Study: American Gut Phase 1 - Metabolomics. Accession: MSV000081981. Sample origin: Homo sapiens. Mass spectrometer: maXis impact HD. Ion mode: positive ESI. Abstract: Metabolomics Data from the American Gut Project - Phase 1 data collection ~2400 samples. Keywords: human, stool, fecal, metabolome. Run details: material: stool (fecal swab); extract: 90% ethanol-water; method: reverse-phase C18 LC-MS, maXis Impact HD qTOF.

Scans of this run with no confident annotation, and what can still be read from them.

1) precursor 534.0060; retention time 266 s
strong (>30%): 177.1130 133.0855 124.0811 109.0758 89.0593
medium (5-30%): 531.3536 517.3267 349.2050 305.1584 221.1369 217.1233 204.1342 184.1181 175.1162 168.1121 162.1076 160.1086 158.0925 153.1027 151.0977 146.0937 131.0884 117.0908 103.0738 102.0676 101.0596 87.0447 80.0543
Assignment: Small ions: 158.0925 C6H12N3O2+, 153.1027 C8H13N2O+, 109.0758 C6H9N2+, 89.0593 C4H9O2+, 87.0447 C4H7O2+. No confident formula. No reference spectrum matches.

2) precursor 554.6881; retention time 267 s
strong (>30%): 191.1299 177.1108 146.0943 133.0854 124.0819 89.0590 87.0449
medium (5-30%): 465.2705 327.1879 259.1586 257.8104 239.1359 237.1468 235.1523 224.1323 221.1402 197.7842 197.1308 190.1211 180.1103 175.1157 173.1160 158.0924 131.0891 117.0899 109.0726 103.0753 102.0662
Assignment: Small ions: 158.0924 C6H12N3O2+, 103.0753 C5H11O2+, 102.0662 C3H8N3O+. No confident formula. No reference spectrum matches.

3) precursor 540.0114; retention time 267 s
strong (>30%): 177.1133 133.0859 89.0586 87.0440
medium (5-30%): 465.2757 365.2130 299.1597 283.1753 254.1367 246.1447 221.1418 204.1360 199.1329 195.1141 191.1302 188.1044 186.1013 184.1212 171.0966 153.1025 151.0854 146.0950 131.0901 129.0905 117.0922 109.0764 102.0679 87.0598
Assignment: Small ions: 153.1025 C8H13N2O+, 109.0764 C6H9N2+, 87.0440 C4H7O2+. No confident formula. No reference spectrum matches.

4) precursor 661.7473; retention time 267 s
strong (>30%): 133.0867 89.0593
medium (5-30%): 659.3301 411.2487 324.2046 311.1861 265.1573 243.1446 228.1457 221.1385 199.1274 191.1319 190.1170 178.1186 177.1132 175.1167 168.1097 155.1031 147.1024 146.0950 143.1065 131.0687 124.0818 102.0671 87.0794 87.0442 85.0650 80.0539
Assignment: Small ions: 147.1024 C7H15O3+, 89.0593 C4H9O2+, 87.0442 C4H7O2+, 85.0650 C5H9O+. No confident formula. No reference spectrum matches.

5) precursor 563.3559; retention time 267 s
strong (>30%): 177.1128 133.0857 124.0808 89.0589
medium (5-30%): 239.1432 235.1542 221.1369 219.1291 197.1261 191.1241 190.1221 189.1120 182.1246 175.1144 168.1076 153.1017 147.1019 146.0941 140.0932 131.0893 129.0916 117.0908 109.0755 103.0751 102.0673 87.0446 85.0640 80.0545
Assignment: Small ions: 147.1019 C7H15O3+, 140.0932 C5H10N5+, 129.0916 C7H13O2+, 109.0755 C6H9N2+, 87.0446 C4H7O2+. No confident formula. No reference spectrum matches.

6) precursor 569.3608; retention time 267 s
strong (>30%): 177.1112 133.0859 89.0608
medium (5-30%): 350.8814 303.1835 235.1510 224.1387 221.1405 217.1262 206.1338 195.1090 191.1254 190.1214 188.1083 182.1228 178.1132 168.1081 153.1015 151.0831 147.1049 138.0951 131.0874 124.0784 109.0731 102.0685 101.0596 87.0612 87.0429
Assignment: Best ion formula, uncertain: C38H49O4+. This scan alone may not settle the call.

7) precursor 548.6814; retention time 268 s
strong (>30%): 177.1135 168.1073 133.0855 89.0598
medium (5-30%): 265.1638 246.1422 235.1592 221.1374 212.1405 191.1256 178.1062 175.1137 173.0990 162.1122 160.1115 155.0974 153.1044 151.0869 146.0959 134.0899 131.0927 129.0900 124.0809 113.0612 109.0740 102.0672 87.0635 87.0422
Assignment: Small ions: 151.0869 C8H11N2O+, 89.0598 C4H9O2+. No confident formula. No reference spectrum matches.

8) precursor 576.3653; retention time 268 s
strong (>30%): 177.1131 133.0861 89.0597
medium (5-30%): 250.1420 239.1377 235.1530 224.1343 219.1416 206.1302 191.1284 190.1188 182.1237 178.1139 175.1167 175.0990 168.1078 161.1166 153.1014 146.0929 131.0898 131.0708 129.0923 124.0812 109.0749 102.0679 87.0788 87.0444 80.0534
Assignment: Small ions: 131.0708 C6H11O3+, 89.0597 C4H9O2+, 87.0444 C4H7O2+. No confident formula. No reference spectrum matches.
